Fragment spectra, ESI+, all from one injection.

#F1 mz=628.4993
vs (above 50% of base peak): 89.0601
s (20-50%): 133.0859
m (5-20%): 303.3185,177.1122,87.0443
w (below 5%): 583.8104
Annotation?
Assigned ions: 177.1122 C8H17O4+, 133.0859 C6H13O3+, 89.0601 C4H9O2+, 87.0443 C4H7O2+. Tentatively CCCCCCCCCCCCCCOCCOCCOCCOCCOCCOCCOCCOCCOCCO or a related isomer (C32H66O10, [M+NH4]+). Likely class: Organooxygen compounds. (p = 0.65). tR 10.8 min.
Ranked candidates for C32H66O10 [M+NH4]+: CCCCCCCCCCCCCCOCCOCCOCCOCCOCCOCCOCCOCCOCCO 0.65; other 0.35

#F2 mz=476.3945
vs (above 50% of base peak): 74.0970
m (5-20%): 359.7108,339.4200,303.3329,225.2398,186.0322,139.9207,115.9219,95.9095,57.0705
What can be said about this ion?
Fragments with one fitting formula: 74.0970 C4H12N+, 57.0705 C4H9+. Formula candidates: C26H54NO6+ (39% of fragment height). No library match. tR 10.8 min.

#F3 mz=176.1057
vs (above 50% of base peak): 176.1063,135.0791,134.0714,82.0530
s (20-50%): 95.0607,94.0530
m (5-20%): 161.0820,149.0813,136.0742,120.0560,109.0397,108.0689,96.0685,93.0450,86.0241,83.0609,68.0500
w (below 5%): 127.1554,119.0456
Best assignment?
Fragments with one fitting formula: 134.0714 C7H8N3+, 120.0560 C6H6N3+, 68.0500 C4H6N+. Formula: undetermined. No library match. tR 11.2 min.

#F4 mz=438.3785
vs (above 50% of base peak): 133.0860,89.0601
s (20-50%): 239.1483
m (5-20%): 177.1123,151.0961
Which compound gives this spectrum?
C23H52NO6+; most likely C23H48O6 as [M+NH4]+. No structure assigned. Likely class: Organooxygen compounds. (p = 0.89). tR 10.7 min.
Ranked candidates for C23H48O6 [M+NH4]+: 2-[2-[2-[2-(2-tridecoxyethoxy)ethoxy]ethoxy]ethoxy]ethanol, CCCCCCCCCCCCCOCCOCCOCCOCCOCCO 0.20; CCCCCCCCCCCC(C)OCCOCCOCCOCCOCCO (in silico) 0.11; other 0.69

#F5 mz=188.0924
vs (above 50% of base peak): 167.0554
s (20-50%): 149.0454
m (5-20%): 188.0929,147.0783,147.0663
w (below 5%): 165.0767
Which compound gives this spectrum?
Likely siloxane background ion. (p = 0.95). tR 11.1 min.

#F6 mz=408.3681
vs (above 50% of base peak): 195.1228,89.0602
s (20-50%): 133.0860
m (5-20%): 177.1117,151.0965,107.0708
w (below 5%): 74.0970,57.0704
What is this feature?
Fragment formulas: 195.1228 C8H19O5+, 107.0708 C4H11O3+. Tentatively 2-[2-[2-(2-tetradecoxyethoxy)ethoxy]ethoxy]ethanol, CCCCCCCCCCCCCCOCCOCCOCCOCCO or a related isomer (C22H46O5, [M+NH4]+). Likely class: Organooxygen compounds. (p = 0.65). tR 10.9 min.
Ranked candidates for C22H46O5 [M+NH4]+: 2-[2-[2-(2-tetradecoxyethoxy)ethoxy]ethoxy]ethanol, CCCCCCCCCCCCCCOCCOCCOCCOCCO 0.65; other 0.35

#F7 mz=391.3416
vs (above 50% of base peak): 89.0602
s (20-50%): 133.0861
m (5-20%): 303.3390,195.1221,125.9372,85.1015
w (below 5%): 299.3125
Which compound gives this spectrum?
Peaks explained: 195.1221 C8H19O5+, 85.1015 C6H13+. [M+H]+ of C22H46O5; probably 2-[2-[2-(2-tetradecoxyethoxy)ethoxy]ethoxy]ethanol, CCCCCCCCCCCCCCOCCOCCOCCOCCO or a near isomer. Likely class: Organooxygen compounds. (p = 0.70). tR 10.9 min.
Ranked candidates for C22H46O5 [M+H]+: 2-[2-[2-(2-tetradecoxyethoxy)ethoxy]ethoxy]ethanol, CCCCCCCCCCCCCCOCCOCCOCCOCCO 0.70; other 0.30

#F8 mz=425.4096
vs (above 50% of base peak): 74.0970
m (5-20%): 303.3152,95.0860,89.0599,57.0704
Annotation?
Formula candidates: C26H53N2O2+ (69% of fragment height). The first would be C26H52N2O2 as [M+H]+. If C26H53N2O2+: peaks explained: 74.0970 C4H12N+, 57.0704 C4H9+. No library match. tR 10.7 min.

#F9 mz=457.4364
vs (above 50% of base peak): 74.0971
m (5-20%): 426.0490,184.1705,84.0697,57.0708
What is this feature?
Fragments with one fitting formula: 74.0971 C4H12N+. Formula candidates: C27H57N2O3+ (61% of fragment height). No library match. tR 11.1 min.

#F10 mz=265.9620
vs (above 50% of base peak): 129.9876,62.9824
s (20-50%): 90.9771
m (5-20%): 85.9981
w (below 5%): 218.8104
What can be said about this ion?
Likely inorganic or metal-containing ion. (p = 0.80). tR 10.7 min.

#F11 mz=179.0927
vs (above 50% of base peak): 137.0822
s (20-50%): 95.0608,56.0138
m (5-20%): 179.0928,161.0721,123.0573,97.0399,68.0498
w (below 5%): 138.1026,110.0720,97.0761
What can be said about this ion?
Precursor loses C2H2O to 137.0822. C8H11N4O+; most likely C8H10N4O as [M+H]+. No structure assigned. (p = 0.87). tR 11.1 min.

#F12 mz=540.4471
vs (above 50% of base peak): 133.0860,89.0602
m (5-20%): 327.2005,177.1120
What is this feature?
Tentatively CCCCCCCCCCCCCCOCCOCCOCCOCCOCCOCCOCCO or a related isomer (C28H58O8, [M+NH4]+). Likely class: Organooxygen compounds. (p = 0.60). tR 10.8 min.
Ranked candidates for C28H58O8 [M+NH4]+: CCCCCCCCCCCCCCOCCOCCOCCOCCOCCOCCOCCO 0.60; other 0.40

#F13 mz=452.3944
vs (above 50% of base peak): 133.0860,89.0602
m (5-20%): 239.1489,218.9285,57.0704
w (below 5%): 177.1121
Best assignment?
[M+NH4]+ of C24H50O6; probably CCCCCCCCCCCCCCOCCOCCOCCOCCOCCO or a near isomer. Likely class: Organooxygen compounds. (p = 0.74). tR 10.8 min.
Ranked candidates for C24H50O6 [M+NH4]+: CCCCCCCCCCCCCCOCCOCCOCCOCCOCCO 0.74; other 0.26

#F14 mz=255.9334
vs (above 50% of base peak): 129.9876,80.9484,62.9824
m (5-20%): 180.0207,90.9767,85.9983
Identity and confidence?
Likely inorganic or metal-containing ion. (p = 0.80). tR 10.7 min.

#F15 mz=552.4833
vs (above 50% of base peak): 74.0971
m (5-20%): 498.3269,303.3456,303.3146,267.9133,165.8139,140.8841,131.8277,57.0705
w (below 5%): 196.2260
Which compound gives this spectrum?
Fragments with one fitting formula: 74.0971 C4H12N+, 57.0705 C4H9+. Formula: undetermined. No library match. tR 10.9 min.

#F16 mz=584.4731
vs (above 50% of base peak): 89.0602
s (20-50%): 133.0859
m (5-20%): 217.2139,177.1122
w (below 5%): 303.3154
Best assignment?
Tentatively CCCCCCCCCCCCCCOCCOCCOCCOCCOCCOCCOCCOCCO or a related isomer (C30H62O9, [M+NH4]+). Likely class: Organooxygen compounds. (p = 0.59). tR 10.8 min.
Ranked candidates for C30H62O9 [M+NH4]+: CCCCCCCCCCCCCCOCCOCCOCCOCCOCCOCCOCCOCCO 0.59; other 0.41

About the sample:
MS platform: Q Exactive HF
Sample metadata: run type: blank
Dataset: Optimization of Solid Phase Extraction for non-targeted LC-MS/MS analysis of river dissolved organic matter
